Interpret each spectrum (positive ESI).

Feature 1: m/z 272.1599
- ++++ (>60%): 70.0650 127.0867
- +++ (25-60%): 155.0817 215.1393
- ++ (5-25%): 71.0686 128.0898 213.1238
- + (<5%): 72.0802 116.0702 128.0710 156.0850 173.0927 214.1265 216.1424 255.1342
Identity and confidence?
[M+H]+ of C12H21N3O4; a weak lead is Gly-Pro-Val, CC(C)C(NC(=O)C1CCCN1C(=O)CN)C(=O)O or something close to it. Class: Polypeptides. (p = 0.67). RT = 3.8 min.
Candidates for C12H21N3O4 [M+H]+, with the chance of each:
  Gly-Pro-Val, CC(C)C(NC(=O)C1CCCN1C(=O)CN)C(=O)O, p=0.67
  not listed, p=0.33
Peaks:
  215.1393 C10H19N2O3+ (C2H3NO lost)
  213.1238 C10H17N2O3+ (C2H5NO lost)
  155.0817 C7H11N2O2+ (C5H11NO2 lost)
  127.0867 C6H11N2O+ (C6H11NO3 lost)
  70.0650 C4H8N+

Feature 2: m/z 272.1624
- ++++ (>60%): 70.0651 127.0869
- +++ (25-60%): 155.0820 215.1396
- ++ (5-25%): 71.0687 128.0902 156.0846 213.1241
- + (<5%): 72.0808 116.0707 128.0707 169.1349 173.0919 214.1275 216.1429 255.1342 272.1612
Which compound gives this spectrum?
[M+H]+ of C12H21N3O4; a weak lead is Gly-Pro-Val, CC(C)C(NC(=O)C1CCCN1C(=O)CN)C(=O)O or something close to it. Class: Polypeptides. (p = 0.67). RT = 3.9 min.
Candidates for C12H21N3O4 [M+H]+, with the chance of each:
  Gly-Pro-Val, CC(C)C(NC(=O)C1CCCN1C(=O)CN)C(=O)O, p=0.67
  not listed, p=0.33
Peaks:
  272.1612 C12H22N3O4+ precursor
  215.1396 C10H19N2O3+ (C2H3NO lost)
  213.1241 C10H17N2O3+ (C2H5NO lost)
  155.0820 C7H11N2O2+ (C5H11NO2 lost)
  127.0869 C6H11N2O+ (C6H11NO3 lost)
  70.0651 C4H8N+

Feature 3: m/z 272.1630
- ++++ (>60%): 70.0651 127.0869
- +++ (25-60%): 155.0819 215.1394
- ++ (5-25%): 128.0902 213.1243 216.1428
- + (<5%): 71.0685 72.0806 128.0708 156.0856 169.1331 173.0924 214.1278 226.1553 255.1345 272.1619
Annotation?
[M+H]+ of C12H21N3O4; a weak lead is Gly-Pro-Val, CC(C)C(NC(=O)C1CCCN1C(=O)CN)C(=O)O or something close to it. Class: Polypeptides. This scan alone may not settle the call. (p = 0.60). RT = 3.9 min.
Candidates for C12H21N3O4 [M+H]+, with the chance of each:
  Gly-Pro-Val, CC(C)C(NC(=O)C1CCCN1C(=O)CN)C(=O)O, p=0.60
  not listed, p=0.40
Peaks:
  272.1619 C12H22N3O4+ precursor
  255.1345 C12H19N2O4+ (NH3 lost)
  215.1394 C10H19N2O3+ (C2H3NO lost)
  213.1243 C10H17N2O3+ (C2H5NO lost)
  155.0819 C7H11N2O2+ (C5H11NO2 lost)
  127.0869 C6H11N2O+ (C6H11NO3 lost)
  70.0651 C4H8N+

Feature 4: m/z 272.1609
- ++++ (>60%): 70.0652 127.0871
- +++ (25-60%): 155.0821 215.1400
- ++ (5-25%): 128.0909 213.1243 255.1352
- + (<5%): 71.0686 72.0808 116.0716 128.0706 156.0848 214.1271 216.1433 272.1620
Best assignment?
[M+H]+ of C12H21N3O4; a weak lead is Gly-Pro-Val, CC(C)C(NC(=O)C1CCCN1C(=O)CN)C(=O)O or something close to it. Class: Polypeptides. (p = 0.67). RT = 3.9 min.
Candidates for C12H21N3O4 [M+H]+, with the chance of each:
  Gly-Pro-Val, CC(C)C(NC(=O)C1CCCN1C(=O)CN)C(=O)O, p=0.67
  not listed, p=0.33
Peaks:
  272.1620 C12H22N3O4+ precursor
  255.1352 C12H19N2O4+ (NH3 lost)
  215.1400 C10H19N2O3+ (C2H3NO lost)
  213.1243 C10H17N2O3+ (C2H5NO lost)
  155.0821 C7H11N2O2+ (C5H11NO2 lost)
  127.0871 C6H11N2O+ (C6H11NO3 lost)
  70.0652 C4H8N+

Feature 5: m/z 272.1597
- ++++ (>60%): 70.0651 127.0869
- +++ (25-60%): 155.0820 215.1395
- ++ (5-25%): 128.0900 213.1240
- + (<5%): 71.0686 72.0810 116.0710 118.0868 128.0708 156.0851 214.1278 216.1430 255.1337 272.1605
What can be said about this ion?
[M+H]+ of C12H21N3O4; a weak lead is Gly-Pro-Val, CC(C)C(NC(=O)C1CCCN1C(=O)CN)C(=O)O or something close to it. Class: Polypeptides. (p = 0.67). RT = 4.0 min.
Candidates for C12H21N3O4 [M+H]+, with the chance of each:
  Gly-Pro-Val, CC(C)C(NC(=O)C1CCCN1C(=O)CN)C(=O)O, p=0.67
  not listed, p=0.33
Peaks:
  272.1605 C12H22N3O4+ precursor
  255.1337 C12H19N2O4+ (NH3 lost)
  215.1395 C10H19N2O3+ (C2H3NO lost)
  213.1240 C10H17N2O3+ (C2H5NO lost)
  155.0820 C7H11N2O2+ (C5H11NO2 lost)
  127.0869 C6H11N2O+ (C6H11NO3 lost)
  70.0651 C4H8N+

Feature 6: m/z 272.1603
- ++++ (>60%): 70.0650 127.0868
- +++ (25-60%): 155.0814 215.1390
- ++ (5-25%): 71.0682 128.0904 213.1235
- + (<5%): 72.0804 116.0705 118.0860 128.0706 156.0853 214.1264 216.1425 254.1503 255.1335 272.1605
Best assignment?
[M+H]+ of C12H21N3O4; a weak lead is Gly-Pro-Val, CC(C)C(NC(=O)C1CCCN1C(=O)CN)C(=O)O or something close to it. Class: Polypeptides. (p = 0.67). RT = 4.0 min.
Candidates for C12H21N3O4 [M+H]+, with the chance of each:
  Gly-Pro-Val, CC(C)C(NC(=O)C1CCCN1C(=O)CN)C(=O)O, p=0.67
  not listed, p=0.33
Peaks:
  272.1605 C12H22N3O4+ precursor
  215.1390 C10H19N2O3+ (C2H3NO lost)
  213.1235 C10H17N2O3+ (C2H5NO lost)
  155.0814 C7H11N2O2+ (C5H11NO2 lost)
  127.0868 C6H11N2O+ (C6H11NO3 lost)
  70.0650 C4H8N+

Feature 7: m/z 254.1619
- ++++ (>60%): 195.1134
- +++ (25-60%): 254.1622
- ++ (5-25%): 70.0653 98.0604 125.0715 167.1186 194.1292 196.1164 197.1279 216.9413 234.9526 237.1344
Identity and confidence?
[M+H]+ of C11H19N5O2; a weak lead is Verpacamide A, NC(N)=NCCCC1NC(=O)C2CCCN2C1=O or something close to it. Class: Carboxylic acids and derivatives. (p = 0.58). RT = 4.2 min.
Candidates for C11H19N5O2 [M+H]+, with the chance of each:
  Verpacamide A, NC(N)=NCCCC1NC(=O)C2CCCN2C1=O, p=0.58
  not listed, p=0.42
Peaks:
  254.1622 C11H20N5O2+ precursor
  237.1344 C11H17N4O2+ (NH3 lost)
  197.1279 C10H17N2O2+ (CH3N3 lost)
  195.1134 C10H15N2O2+ (CH5N3 lost)
  194.1292 C10H16N3O+ (CH4N2O lost)
  167.1186 C9H15N2O+ (C2H5N3O lost)
  125.0715 C6H9N2O+ (C5H11N3O lost)
  98.0604 C5H8NO+ (C6H12N4O lost)
  70.0653 C4H8N+ (C7H12N4O2 lost)

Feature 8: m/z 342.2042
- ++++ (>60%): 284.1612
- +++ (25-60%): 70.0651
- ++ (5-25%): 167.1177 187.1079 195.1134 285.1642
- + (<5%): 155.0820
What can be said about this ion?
C16H28N3O5+; most likely C16H27N3O5 as [M+H]+. No structure assigned. (p = 0.88). RT = 4.7 min.
Peaks:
  284.1612 C13H22N3O4+ (C3H6O lost)
  195.1134 C10H15N2O2+ (C6H13NO3 lost)
  187.1079 C8H15N2O3+ (C8H13NO2 lost)
  167.1177 C9H15N2O+ (C7H13NO4 lost)
  155.0820 C7H11N2O2+ (C9H17NO3 lost)
  70.0651 C4H8N+

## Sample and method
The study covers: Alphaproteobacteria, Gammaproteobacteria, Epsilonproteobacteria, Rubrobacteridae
Acquired on: maXis
Sample metadata: extract: acetone extract of biomass; material: bacterial cells; method: C18 reversed phase, positive ESI, maXis QToF
Study: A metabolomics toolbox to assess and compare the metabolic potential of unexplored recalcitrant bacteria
